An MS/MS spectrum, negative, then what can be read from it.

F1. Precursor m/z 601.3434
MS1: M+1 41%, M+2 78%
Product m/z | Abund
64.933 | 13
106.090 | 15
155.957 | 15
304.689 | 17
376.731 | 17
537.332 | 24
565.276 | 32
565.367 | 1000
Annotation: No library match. Ranked ion formulas (unconfirmed): C33H55Cl2O5- 0.08. Precursor loses HCl to 565.367. Retention time: 15.8 min. CE 21.5.

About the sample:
Organism: Solanum lycopersicum
MS platform: Thermo Q Exactive Plus Orbitrap
Preparation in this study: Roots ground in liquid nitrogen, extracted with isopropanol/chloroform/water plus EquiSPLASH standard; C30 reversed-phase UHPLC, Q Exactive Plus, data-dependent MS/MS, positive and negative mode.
Treatment: control (no waterlogging)
Method: C30 reversed phase, negative mode
Extract: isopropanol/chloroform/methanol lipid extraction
Strain: Moneymaker
Material: roots
Data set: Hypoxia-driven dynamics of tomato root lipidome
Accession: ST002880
